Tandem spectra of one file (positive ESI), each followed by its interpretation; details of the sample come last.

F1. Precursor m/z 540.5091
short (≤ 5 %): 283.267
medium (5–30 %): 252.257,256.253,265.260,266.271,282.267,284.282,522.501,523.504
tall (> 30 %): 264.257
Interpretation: Precursor loses H2O to 522.501. Tentative formulas, best first: C32H66N3O3+ (score 0.09, explains 67%). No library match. Retention time: 14.1 min.

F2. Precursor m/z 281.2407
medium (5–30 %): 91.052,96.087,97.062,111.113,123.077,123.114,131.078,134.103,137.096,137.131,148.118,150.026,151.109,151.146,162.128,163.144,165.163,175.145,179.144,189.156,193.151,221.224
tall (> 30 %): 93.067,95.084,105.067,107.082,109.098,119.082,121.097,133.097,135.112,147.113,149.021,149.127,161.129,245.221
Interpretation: Precursor loses 2 H2O to 245.221. No confident formula. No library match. Retention time: 11.2 min.

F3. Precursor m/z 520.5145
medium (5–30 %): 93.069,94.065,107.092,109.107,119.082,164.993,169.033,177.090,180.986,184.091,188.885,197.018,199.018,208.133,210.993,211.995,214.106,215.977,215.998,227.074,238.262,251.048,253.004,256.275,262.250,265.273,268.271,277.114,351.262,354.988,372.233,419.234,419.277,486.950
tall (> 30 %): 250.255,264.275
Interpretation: Low-mass fragments fit 119.082 C4H11N2O2+, 94.065 C6H8N+. No confident formula. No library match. Retention time: 13.8 min.

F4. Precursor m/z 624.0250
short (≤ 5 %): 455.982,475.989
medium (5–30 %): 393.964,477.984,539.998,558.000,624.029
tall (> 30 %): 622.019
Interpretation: Reads as inorganic or metal-containing ion. Retention time: 14.8 min.

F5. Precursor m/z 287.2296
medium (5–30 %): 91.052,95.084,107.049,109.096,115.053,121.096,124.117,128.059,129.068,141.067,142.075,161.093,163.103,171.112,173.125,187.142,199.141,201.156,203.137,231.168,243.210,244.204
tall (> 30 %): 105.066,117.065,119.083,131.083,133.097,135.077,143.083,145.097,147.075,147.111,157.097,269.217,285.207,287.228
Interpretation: Precursor loses C4H8 to 231.168. No confident formula. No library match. Retention time: 11.1 min.

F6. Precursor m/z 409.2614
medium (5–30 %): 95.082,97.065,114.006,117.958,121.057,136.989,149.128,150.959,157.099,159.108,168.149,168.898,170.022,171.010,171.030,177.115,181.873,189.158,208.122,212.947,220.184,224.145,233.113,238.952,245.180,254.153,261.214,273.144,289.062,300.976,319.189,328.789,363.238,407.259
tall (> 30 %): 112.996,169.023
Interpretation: Low-mass fragments fit 168.149 C9H18N3+, 149.128 C6H17N2O2+, 97.065 C6H9O+. No confident formula. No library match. Retention time: 11.3 min.

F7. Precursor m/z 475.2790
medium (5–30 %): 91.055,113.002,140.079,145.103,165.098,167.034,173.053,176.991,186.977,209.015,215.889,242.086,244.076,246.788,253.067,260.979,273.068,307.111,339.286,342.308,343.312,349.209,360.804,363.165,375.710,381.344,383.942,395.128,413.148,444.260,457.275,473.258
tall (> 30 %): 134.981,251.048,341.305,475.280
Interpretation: C22H45NaO7P+; most likely C22H45O7P as [M+Na]+. No structure assigned. Retention time: 11.7 min.

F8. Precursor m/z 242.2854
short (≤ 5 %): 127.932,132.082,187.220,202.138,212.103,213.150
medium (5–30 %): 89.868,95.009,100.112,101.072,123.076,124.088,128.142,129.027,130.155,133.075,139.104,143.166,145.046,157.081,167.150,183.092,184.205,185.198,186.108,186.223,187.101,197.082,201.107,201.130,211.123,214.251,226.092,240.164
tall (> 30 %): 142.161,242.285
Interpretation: Tentative composition C16H36N+. This scan alone may not settle the call. Retention time: 16.2 min.

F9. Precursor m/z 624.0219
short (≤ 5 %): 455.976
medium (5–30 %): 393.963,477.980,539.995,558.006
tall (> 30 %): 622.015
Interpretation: Reads as inorganic or metal-containing ion. Retention time: 11.6 min.

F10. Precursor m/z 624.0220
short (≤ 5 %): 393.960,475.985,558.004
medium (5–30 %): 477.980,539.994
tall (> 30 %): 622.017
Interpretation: Reads as inorganic or metal-containing ion. Retention time: 11.6 min.

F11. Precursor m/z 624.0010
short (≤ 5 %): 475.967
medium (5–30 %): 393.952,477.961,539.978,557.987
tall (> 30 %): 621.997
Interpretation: Reads as inorganic or metal-containing ion. Retention time: 14.1 min.

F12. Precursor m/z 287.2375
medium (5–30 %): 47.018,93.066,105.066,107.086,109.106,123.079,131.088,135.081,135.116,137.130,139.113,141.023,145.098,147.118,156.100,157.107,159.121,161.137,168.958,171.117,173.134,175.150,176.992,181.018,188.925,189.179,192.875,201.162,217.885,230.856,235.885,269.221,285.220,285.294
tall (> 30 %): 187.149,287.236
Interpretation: Tentative composition C20H31O+. Some main peaks are unassigned, so the spectrum may be mixed. Retention time: 11.7 min.

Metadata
Organism or sample type: Homo sapiens
Instrument: maXis
Preparation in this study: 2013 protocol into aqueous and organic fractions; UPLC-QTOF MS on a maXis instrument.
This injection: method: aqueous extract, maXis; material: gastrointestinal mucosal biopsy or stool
Data set: Human dataset
